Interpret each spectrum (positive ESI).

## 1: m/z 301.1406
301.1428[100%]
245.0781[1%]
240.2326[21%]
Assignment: Best ion formula, uncertain: C16H22NaO4+. This ion alone may not settle the call. Eluted at 4.8 min.

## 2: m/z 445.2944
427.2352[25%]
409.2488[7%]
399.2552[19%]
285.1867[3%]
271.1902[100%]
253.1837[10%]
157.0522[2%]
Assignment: C27H41O5+; most likely C27H40O5 as [M+H]+. No structure assigned. This scan alone may not settle the call. Eluted at 3.6 min.
Annotated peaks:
  271.1902 C15H27O4+ (C12H14O lost)

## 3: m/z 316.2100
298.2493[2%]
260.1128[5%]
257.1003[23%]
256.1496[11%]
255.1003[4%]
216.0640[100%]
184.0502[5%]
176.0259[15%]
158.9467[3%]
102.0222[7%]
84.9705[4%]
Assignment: Best ion formula, uncertain: C16H30NO5+. This scan alone may not settle the call. Some main peaks are unassigned, so the spectrum may be mixed. Eluted at 3.1 min.

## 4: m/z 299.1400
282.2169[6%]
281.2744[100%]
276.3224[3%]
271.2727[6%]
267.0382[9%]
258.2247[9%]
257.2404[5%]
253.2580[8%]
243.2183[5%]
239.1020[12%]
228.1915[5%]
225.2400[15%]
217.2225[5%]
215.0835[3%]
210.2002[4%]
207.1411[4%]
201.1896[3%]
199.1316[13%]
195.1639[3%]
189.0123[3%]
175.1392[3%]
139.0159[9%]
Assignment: Best ion formula, uncertain: C17H19N2O3+. This scan alone may not settle the call. Some main peaks are unassigned, so the spectrum may be mixed. Eluted at 3.1 min.

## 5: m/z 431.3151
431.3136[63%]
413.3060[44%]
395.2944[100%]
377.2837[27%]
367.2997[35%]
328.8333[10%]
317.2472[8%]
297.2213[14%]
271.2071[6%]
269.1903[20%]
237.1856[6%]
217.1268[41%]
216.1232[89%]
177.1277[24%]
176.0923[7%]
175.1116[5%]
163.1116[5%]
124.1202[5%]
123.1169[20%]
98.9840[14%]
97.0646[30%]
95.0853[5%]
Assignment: [M+H]+ of C27H42O4, probably CC(CCCC(C)C1CCC2C3C(O)CC4=CC(=O)CCC4(C)C3CCC12C)C(=O)O. Eluted at 4.0 min.
Annotated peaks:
  431.3136 C27H43O4+ (precursor)
  413.3060 C27H41O3+ (H2O lost)
  395.2944 C27H39O2+ (2 H2O lost)
  377.2837 C27H37O+ (3 H2O lost)
  367.2997 C26H39O+ (CH2O2 + H2O lost)
  317.2472 C21H33O2+ (C6H10O2 lost)
  297.2213 C21H29O+ (C6H14O3 lost)
  269.1903 C19H25O+ (C8H18O3 lost)
  237.1856 C15H25O2+ (C12H18O2 lost)
  177.1277 C12H17O+
  175.1116 C12H15O+
  163.1116 C11H15O+
  123.1169 C9H15+
  97.0646 C6H9O+
  95.0853 C7H11+
Ranked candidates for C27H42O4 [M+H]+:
  0.83 CC(CCCC(C)C1CCC2C3C(O)CC4=CC(=O)CCC4(C)C3CCC12C)C(=O)O
  0.03 CC(CCCC(C)C1C(O)CC2C3CC=C4CC(=O)CCC4(C)C3CCC21C)C(=O)O
  0.14 not listed

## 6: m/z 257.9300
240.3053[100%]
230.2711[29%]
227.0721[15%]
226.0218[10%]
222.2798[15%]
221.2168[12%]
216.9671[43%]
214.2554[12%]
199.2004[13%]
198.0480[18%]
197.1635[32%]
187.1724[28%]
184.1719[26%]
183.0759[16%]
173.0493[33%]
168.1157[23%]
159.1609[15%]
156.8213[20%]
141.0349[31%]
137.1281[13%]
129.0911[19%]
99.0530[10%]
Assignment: No confident match or formula. Eluted at 4.7 min.

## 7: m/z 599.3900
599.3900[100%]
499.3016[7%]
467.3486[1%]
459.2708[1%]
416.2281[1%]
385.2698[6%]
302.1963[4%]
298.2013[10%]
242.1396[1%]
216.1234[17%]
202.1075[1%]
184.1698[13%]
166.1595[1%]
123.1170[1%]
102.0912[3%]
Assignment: Best ion formula, uncertain: C31H55N2O9+. Eluted at 4.5 min.
Annotated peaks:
  599.3900 C31H55N2O9+ (precursor)
  499.3016 C25H43N2O8+ (C6H12O lost)
  467.3486 C26H47N2O5+ (C5H8O4 lost)
  459.2708 C22H39N2O8+ (C9H16O lost)
  416.2281 C20H34NO8+ (C11H21NO lost)
  385.2698 C20H37N2O5+
  302.1963 C15H28NO5+
  298.2013 C16H28NO4+
  216.1234 C10H18NO4+
  184.1698 C11H22NO+
  166.1595 C11H20N+
  123.1170 C9H15+
  102.0912 C5H12NO+

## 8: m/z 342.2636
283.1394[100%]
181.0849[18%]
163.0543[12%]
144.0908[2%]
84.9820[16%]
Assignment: Best ion formula, uncertain: C19H36NO4+. This scan alone may not settle the call. Some main peaks are unassigned, so the spectrum may be mixed. Eluted at 3.7 min.

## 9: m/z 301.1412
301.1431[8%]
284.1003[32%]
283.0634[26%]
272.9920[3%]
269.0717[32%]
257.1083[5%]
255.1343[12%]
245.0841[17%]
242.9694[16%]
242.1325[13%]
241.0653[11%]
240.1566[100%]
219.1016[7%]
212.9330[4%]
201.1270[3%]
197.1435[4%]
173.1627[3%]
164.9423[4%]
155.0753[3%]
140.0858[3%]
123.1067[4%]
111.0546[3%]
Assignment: Best ion formula, uncertain: C16H22NaO4+. This ion alone may not settle the call. Some main peaks are unassigned, so the spectrum may be mixed. Eluted at 2.7 min.

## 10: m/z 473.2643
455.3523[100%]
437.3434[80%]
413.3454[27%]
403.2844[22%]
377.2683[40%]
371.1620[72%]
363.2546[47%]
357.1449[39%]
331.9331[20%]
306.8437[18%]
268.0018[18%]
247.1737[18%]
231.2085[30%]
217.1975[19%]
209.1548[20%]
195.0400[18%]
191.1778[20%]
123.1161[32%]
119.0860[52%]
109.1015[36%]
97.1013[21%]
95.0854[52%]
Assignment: Low-mass fragments fit 119.0860 C9H11+, 109.1015 C8H13+, 97.1013 C7H13+, 95.0854 C7H11+. Eluted at 3.9 min.

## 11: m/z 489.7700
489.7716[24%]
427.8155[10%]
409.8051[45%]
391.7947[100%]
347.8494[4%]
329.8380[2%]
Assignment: Reads as inorganic or metal-containing ion. Eluted at 3.7 min.

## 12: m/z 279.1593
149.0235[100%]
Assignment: C16H23O4+; most likely C16H22O4 as [M+H]+. No structure assigned. Eluted at 2.9 min.
Annotated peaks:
  149.0235 C8H5O3+ (C8H18O lost)
Ranked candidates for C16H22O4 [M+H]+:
  0.27 Dibutyl phthalate, CCCCOC(=O)c1ccccc1C(=O)OCCCC
  0.04 Octyl hydrogen phthalate, CCCCCCCCOC(=O)c1ccccc1C(=O)O
  0.04 Diisobutyl phthalate, CC(C)COC(=O)c1ccccc1C(=O)OCC(C)C
  0.65 not listed

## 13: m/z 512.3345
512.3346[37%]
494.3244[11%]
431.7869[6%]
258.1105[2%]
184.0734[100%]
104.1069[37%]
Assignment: A weak lead: LPC 16:0;O, C24H50NO8P, [M+H]+. Eluted at 3.7 min.
Annotated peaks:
  512.3346 C24H51NO8P+ (precursor)
  494.3244 C24H49NO7P+ (H2O lost)
  184.0734 C5H15NO4P+
  104.1069 C5H14NO+

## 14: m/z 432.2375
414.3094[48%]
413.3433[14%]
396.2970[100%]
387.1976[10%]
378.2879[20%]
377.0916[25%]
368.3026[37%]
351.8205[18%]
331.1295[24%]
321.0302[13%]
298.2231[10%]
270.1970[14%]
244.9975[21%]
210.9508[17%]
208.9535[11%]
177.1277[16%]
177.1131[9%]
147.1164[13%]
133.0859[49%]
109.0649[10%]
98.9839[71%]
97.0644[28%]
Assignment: Low-mass fragments fit 147.1164 C11H15+, 133.0859 C6H13O3+, 109.0649 C7H9O+, 97.0644 C6H9O+. Eluted at 4.1 min.

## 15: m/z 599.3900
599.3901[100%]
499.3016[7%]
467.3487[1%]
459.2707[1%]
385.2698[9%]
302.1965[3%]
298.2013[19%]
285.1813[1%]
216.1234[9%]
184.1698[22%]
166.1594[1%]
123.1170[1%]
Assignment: Formula candidates: C31H55N2O9+, score 0.39. Low-mass fragments fit 166.1594 C11H20N+. Eluted at 4.6 min.

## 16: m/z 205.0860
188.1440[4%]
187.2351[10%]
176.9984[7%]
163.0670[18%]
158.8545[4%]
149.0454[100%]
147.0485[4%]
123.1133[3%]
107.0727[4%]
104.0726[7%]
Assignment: Best ion formula, uncertain: C12H13O3+. This scan alone may not settle the call. Some main peaks are unassigned, so the spectrum may be mixed. Eluted at 3.4 min.

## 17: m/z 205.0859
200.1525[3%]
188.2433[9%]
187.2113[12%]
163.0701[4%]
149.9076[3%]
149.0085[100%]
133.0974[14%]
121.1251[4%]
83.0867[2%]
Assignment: Best ion formula, uncertain: C12H13O3+. This scan alone may not settle the call. Some main peaks are unassigned, so the spectrum may be mixed. Eluted at 3.2 min.

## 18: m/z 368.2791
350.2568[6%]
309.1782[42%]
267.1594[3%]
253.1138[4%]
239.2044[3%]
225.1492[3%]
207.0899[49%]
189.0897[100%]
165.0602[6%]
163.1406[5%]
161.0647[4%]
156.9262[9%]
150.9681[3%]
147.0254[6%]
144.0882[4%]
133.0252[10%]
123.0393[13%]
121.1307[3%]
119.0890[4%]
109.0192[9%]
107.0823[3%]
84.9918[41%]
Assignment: Best ion formula, uncertain: C21H38NO4+. Eluted at 4.3 min.

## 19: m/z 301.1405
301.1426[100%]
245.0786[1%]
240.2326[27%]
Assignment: The ion is C16H22NaO4+. This ion alone may not settle the call. Eluted at 4.2 min.

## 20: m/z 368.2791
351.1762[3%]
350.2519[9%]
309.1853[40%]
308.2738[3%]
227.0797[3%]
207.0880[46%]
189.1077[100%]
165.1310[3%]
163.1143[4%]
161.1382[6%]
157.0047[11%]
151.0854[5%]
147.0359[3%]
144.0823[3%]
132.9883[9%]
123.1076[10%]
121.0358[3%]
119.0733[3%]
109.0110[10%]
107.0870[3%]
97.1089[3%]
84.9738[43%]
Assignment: Best ion formula, uncertain: C21H38NO4+. This scan alone may not settle the call. Some main peaks are unassigned, so the spectrum may be mixed. Eluted at 4.0 min.

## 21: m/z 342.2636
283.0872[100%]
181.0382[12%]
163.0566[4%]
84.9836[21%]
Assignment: Best ion formula, uncertain: C19H36NO4+. This scan alone may not settle the call. Some main peaks are unassigned, so the spectrum may be mixed. Eluted at 3.9 min.

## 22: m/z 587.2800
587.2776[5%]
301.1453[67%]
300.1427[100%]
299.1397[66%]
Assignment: Formula candidates: C27H43N2O12+, score 0.17. Eluted at 2.9 min.

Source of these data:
Source: Homo sapiens
Acquired on: LTQ Velos ETD
Preparation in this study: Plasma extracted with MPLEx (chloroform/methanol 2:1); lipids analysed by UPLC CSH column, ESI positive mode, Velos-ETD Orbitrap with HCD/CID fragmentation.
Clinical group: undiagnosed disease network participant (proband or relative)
Method: LC-MS/MS lipidomics, positive mode
Material: blood plasma
Title: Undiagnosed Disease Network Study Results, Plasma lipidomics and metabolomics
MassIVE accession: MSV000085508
